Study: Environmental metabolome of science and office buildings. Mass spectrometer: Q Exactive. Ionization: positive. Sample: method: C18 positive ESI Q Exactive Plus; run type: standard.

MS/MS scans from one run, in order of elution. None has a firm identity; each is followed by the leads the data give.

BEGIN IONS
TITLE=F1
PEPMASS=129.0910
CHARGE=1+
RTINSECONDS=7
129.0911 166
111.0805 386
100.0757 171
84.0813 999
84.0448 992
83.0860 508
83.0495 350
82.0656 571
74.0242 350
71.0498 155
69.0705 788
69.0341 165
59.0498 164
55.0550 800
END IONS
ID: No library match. No confident formula. Precursor loses H2O to 111.0805, CH2O2 to 83.0860, C2H6O to 83.0495, C2H4O2 to 69.0705. Low-mass fragments fit 111.0805 C7H11O+, 100.0757 C5H10NO+, 84.0813 C5H10N+, 84.0448 C4H6NO+, 83.0860 C6H11+, 83.0495 C5H7O+, 82.0656 C5H8N+, 71.0498 C4H7O+, 69.0705 C5H9+, 69.0341 C4H5O+, 59.0498 C3H7O+, 55.0550 C4H7+. Often a marker: 84.0813 (lysine or pipecolate immonium), 84.0448 (glutamate or glutamine fragment); isomers are possible.

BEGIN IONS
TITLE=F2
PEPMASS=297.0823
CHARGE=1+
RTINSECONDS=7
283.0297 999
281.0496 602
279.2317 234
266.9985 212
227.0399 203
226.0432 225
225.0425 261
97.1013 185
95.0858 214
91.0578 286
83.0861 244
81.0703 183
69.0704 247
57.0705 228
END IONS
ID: Likely metal adduct ion. (p = 0.80)

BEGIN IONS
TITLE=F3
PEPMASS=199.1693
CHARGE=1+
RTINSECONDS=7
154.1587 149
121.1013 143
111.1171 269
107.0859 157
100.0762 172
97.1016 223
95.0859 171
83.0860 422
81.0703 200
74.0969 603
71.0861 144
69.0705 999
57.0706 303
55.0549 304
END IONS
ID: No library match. No confident formula. Low-mass fragments fit 154.1587 C10H20N+, 111.1171 C8H15+, 97.1016 C7H13+, 95.0859 C7H11+, 83.0860 C6H11+, 81.0703 C6H9+, 71.0861 C5H11+, 69.0705 C5H9+, 57.0706 C4H9+, 55.0549 C4H7+.

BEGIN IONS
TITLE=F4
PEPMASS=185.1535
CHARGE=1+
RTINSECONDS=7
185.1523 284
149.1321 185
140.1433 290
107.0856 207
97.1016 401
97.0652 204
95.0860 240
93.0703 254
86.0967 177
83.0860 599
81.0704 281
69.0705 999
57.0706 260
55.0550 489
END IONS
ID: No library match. No confident formula. Precursor loses 2 H2O to 149.1321. Low-mass fragments fit 140.1433 C9H18N+, 97.1016 C7H13+, 97.0652 C6H9O+, 95.0860 C7H11+, 83.0860 C6H11+, 81.0704 C6H9+, 69.0705 C5H9+, 57.0706 C4H9+.

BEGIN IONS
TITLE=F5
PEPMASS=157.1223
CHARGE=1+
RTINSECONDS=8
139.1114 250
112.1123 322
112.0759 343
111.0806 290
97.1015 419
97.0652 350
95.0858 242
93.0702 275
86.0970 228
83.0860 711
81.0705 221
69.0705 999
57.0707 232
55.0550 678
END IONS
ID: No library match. No confident formula. Precursor loses H2O to 139.1114, C2H6O to 111.0806, C2H4O2 to 97.1015. Low-mass fragments fit 112.1123 C7H14N+, 112.0759 C6H10NO+, 111.0806 C7H11O+, 97.1015 C7H13+, 97.0652 C6H9O+, 95.0858 C7H11+, 86.0970 C5H12N+, 83.0860 C6H11+, 81.0705 C6H9+, 69.0705 C5H9+, 55.0550 C4H7+. Often a marker: 86.0970 (leucine or isoleucine immonium); isomers are possible.

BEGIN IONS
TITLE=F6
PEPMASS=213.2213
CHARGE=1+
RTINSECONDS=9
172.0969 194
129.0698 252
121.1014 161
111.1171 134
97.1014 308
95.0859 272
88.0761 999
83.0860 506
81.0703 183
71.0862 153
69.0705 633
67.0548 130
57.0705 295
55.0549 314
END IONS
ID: C14H29O+; most likely C14H28O as [M+H]+. No structure assigned. (p = 0.89).
Assigned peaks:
- 111.1171 = C8H15+ (loss of C6H14O)
- 97.1014 = C7H13+ (loss of C7H16O)
- 95.0859 = C7H11+ (loss of C7H18O)
- 83.0860 = C6H11+ (loss of C8H18O)
- 81.0703 = C6H9+ (loss of C8H20O)
- 71.0862 = C5H11+ (loss of C9H18O)
- 69.0705 = C5H9+ (loss of C9H20O)
- 67.0548 = C5H7+ (loss of C9H22O)
- 57.0705 = C4H9+ (loss of C10H20O)
- 55.0549 = C4H7+ (loss of C10H22O)

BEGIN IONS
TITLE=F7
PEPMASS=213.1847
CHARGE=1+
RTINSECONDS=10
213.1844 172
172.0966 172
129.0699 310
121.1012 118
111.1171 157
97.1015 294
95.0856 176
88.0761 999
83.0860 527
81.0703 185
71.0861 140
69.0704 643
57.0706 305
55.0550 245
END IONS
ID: Composition C13H25O2+; not identified further. (p = 0.99).
Assigned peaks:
- 213.1844 = precursor
- 111.1171 = C8H15+ (loss of C5H10O2)
- 97.1015 = C7H13+ (loss of C6H12O2)
- 95.0856 = C7H11+ (loss of C6H14O2)
- 83.0860 = C6H11+ (loss of C7H14O2)
- 81.0703 = C6H9+ (loss of C7H16O2)
- 71.0861 = C5H11+ (loss of C8H14O2)
- 69.0704 = C5H9+ (loss of C8H16O2)
- 57.0706 = C4H9+ (loss of C9H16O2)
- 55.0550 = C4H7+ (loss of C9H18O2)

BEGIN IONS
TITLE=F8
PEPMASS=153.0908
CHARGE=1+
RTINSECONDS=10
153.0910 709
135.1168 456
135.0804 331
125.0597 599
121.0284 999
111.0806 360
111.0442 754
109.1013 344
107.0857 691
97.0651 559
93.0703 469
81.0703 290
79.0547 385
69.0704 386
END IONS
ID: Composition C9H13O2+; not identified further. (p = 1.00).
Assigned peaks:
- 153.0910 = precursor
- 135.0804 = C9H11O+ (loss of H2O)
- 125.0597 = C7H9O2+ (loss of C2H4)
- 111.0806 = C7H11O+ (loss of C2H2O)
- 111.0442 = C6H7O2+ (loss of C3H6)
- 109.1013 = C8H13+ (loss of CO2)
- 107.0857 = C8H11+ (loss of CH2O2)
- 97.0651 = C6H9O+ (loss of C3H4O)
- 93.0703 = C7H9+ (loss of C2H4O2)
- 81.0703 = C6H9+ (loss of C3H4O2)
- 79.0547 = C6H7+ (loss of C3H6O2)
- 69.0704 = C5H9+ (loss of C4H4O2)

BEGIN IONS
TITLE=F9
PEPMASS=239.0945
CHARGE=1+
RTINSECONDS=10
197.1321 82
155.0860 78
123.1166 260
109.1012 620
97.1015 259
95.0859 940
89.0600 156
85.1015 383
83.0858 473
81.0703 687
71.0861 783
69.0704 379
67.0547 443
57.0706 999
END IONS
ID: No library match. Ranked ion formulas (unconfirmed): C9H19O5S+ (90% of fragment height). Low-mass fragments fit 123.1166 C9H15+, 109.1012 C8H13+, 97.1015 C7H13+, 95.0859 C7H11+, 89.0600 C4H9O2+, 85.1015 C6H13+, 83.0858 C6H11+, 81.0703 C6H9+, 71.0861 C5H11+, 69.0704 C5H9+, 67.0547 C5H7+, 57.0706 C4H9+. Often a marker: 89.0600 (polyethylene glycol unit); isomers are possible.

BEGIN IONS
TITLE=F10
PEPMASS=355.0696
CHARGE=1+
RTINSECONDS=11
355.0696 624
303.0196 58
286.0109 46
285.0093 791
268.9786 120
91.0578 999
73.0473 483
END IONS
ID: Likely siloxane background ion. (p = 0.95)

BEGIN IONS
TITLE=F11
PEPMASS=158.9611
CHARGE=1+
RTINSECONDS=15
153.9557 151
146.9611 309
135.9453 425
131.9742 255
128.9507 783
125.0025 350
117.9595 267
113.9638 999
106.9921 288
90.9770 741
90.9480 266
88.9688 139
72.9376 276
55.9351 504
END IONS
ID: Likely inorganic or metal-containing ion. (p = 0.80)

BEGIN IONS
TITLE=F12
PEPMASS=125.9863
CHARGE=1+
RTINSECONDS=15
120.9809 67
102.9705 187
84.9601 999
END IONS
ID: Likely calcium adduct ion: CaC3H4NO2+. (p = 0.65)

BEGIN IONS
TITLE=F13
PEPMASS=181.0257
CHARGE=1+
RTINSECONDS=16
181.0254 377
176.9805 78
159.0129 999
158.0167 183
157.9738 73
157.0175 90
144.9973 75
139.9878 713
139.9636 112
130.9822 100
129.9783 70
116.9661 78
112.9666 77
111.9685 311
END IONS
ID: Likely inorganic or metal-containing ion. (p = 0.65)

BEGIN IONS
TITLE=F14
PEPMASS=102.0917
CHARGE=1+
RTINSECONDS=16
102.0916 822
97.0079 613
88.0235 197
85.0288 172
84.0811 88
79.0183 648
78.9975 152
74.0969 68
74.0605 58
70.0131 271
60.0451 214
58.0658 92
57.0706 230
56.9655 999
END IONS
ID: Composition C5H12NO+; not identified further. Much of the strong signal is not assigned to this ion.

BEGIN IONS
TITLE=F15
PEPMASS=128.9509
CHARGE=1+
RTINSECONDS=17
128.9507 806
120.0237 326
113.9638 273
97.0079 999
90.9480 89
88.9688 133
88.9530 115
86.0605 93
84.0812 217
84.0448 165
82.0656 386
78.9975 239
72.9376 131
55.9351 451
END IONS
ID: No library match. No confident formula.

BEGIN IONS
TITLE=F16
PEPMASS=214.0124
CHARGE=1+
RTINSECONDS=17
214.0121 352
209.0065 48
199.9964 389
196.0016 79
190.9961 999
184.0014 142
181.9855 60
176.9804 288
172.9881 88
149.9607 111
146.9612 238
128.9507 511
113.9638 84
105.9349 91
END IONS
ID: Likely inorganic or metal-containing ion. (p = 0.80)

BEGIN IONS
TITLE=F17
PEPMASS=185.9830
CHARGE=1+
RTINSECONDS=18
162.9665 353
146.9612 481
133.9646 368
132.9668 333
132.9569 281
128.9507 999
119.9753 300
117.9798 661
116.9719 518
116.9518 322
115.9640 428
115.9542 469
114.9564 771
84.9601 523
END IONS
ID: Likely inorganic or metal-containing ion. (p = 0.80)

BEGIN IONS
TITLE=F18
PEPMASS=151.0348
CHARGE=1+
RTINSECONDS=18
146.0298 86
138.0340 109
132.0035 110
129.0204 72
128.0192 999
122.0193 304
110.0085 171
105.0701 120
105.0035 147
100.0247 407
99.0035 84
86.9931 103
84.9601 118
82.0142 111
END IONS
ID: Likely magnesium adduct ion: MgC5H7N2O2+. (p = 0.69)

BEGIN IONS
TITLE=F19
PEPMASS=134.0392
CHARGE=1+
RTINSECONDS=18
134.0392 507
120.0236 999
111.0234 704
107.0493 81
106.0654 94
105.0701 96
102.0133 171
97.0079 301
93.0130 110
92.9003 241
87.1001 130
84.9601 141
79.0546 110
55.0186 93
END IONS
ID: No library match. No confident formula. Precursor loses CH4O to 102.0133. Low-mass fragments fit 55.0186 C3H3O+.

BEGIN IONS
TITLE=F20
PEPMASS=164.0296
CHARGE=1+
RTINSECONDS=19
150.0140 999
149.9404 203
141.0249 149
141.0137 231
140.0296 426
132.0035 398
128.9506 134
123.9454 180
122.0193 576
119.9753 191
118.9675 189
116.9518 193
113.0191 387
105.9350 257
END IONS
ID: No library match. No confident formula. Precursor loses CH4O to 132.0035, C2H2O to 122.0193.

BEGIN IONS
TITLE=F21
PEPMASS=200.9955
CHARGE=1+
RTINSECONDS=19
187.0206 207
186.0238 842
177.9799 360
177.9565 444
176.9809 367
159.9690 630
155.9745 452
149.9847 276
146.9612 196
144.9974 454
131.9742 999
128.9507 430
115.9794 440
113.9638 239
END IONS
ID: Likely inorganic or metal-containing ion. (p = 0.80)

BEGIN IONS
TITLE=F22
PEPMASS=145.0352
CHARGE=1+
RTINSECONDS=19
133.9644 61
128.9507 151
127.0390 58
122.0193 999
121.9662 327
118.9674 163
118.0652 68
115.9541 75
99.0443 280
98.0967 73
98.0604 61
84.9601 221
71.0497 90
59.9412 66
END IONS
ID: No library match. No confident formula.

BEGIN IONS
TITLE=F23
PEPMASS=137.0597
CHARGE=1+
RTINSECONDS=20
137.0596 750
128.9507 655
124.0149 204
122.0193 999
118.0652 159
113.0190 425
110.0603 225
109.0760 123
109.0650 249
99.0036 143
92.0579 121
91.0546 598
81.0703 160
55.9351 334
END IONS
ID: C8H9O2+; most likely C8H8O2 as [M+H]+. No structure assigned.

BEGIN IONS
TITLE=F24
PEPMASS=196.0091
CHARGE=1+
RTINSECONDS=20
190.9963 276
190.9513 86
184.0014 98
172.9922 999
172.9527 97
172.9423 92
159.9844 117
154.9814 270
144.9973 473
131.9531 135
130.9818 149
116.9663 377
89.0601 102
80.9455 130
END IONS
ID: Likely inorganic or metal-containing ion. This scan alone may not settle the call. (p = 0.71)

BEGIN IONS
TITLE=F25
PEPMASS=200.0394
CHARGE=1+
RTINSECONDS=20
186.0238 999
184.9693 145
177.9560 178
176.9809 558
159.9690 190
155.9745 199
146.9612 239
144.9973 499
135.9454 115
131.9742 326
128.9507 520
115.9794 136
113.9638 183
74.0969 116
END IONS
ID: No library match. No confident formula.

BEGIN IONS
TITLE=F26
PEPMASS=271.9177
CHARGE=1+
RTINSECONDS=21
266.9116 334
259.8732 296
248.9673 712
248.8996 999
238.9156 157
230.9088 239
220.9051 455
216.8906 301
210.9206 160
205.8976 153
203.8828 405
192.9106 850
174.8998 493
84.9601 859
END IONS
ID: Likely inorganic or metal-containing ion. (p = 0.80)

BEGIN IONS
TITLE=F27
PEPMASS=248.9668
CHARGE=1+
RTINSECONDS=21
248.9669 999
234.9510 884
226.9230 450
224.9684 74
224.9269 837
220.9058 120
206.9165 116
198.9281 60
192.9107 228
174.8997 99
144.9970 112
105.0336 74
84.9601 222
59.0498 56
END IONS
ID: Likely inorganic or metal-containing ion. (p = 0.80)

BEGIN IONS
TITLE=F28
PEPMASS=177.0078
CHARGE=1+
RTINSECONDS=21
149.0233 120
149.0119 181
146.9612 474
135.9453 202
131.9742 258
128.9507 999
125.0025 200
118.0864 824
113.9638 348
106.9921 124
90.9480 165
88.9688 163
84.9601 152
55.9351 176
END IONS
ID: Likely inorganic or metal-containing ion. (p = 0.80)

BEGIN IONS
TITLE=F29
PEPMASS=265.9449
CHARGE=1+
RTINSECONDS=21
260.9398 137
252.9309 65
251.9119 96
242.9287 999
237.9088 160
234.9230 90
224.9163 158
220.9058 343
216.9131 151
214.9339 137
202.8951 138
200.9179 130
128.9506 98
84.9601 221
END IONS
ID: Likely inorganic or metal-containing ion. (p = 0.80)
